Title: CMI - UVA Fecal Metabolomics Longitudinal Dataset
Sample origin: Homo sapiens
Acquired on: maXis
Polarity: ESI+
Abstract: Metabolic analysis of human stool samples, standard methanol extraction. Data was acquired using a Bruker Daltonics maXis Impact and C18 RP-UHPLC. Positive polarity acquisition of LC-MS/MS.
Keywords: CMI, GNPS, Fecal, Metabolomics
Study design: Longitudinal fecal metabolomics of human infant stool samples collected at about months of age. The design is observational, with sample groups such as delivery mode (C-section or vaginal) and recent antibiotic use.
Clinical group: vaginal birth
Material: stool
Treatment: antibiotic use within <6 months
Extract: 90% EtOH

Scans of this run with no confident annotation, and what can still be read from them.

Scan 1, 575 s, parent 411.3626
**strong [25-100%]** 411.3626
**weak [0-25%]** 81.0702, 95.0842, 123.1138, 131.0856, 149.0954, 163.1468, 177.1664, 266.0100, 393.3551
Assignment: Ion formula probably C29H47O+.

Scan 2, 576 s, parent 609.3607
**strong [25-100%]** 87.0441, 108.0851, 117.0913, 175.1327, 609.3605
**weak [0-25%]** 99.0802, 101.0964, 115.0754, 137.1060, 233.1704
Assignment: Low-mass fragments fit 115.0754 C6H11O2+, 99.0802 C6H11O+, 87.0441 C4H7O2+.

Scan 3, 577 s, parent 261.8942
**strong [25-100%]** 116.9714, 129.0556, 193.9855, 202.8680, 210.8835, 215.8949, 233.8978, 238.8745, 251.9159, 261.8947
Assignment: Likely inorganic or metal-containing ion.

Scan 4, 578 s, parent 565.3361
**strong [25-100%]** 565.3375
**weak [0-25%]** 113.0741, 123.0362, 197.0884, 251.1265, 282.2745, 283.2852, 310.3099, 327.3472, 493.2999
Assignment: No annotation.

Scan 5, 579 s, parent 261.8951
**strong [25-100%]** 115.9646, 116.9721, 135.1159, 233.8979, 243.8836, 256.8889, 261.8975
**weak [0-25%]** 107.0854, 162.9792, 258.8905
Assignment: Likely inorganic or metal-containing ion.

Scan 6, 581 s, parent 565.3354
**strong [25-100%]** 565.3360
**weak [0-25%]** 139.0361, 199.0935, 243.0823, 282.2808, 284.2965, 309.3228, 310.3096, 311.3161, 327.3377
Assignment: No confident match or formula.

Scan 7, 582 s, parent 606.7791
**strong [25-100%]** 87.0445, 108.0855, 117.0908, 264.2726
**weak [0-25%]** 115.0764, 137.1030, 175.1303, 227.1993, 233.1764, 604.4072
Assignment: Low-mass fragments fit 117.0908 C6H13O2+.

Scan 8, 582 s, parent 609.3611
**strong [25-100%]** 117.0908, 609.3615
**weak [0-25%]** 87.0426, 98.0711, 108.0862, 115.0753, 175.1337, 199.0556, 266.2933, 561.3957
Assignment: Low-mass fragments fit 117.0908 C6H13O2+, 115.0753 C6H11O2+, 98.0711 C4H8N3+.

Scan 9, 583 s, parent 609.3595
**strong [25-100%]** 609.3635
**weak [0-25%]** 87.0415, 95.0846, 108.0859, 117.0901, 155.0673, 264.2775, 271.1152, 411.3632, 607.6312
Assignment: Unassigned.

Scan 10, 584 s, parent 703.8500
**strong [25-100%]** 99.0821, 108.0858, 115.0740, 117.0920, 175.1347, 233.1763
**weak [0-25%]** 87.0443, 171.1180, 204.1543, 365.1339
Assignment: Low-mass fragments fit 87.0443 C4H7O2+.

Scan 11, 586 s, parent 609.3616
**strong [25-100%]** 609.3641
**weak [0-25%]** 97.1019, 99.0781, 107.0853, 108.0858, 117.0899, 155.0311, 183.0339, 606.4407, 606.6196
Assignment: Low-mass fragments fit 107.0853 C8H11+.

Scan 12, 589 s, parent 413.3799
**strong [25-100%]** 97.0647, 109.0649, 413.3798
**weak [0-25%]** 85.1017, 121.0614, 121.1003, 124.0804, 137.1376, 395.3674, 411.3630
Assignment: Losses from the precursor: H2O to 395.3674. Low-mass fragments fit 109.0649 C7H9O+, 97.0647 C6H9O+.

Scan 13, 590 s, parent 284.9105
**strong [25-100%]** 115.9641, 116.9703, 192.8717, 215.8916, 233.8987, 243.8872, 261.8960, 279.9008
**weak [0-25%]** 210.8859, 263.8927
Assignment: Likely inorganic or metal-containing ion.

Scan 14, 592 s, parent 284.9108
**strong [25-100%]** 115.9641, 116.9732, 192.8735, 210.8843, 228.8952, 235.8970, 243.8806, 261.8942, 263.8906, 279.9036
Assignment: Likely inorganic or metal-containing ion.

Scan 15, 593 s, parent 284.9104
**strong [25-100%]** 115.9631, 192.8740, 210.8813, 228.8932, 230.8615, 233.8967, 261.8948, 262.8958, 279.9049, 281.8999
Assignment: Likely inorganic or metal-containing ion.

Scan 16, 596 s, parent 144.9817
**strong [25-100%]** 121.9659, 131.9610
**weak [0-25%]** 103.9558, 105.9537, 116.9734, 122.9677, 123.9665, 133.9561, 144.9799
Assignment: Likely inorganic or metal-containing ion.

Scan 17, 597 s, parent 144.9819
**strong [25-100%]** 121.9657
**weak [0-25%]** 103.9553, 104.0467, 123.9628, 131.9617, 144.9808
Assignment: Likely inorganic or metal-containing ion.

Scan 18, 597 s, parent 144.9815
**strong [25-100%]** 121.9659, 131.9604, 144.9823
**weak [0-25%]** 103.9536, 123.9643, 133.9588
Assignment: Likely inorganic or metal-containing ion.

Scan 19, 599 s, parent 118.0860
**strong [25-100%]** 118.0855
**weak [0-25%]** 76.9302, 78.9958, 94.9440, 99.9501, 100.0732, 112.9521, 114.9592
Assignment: Ion formula C5H12NO2+; adduct and structure open. A better scan would help confirm this.

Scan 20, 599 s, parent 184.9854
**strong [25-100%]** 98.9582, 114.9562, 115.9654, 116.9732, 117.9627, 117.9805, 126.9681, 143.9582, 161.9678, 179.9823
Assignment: Likely inorganic or metal-containing ion.
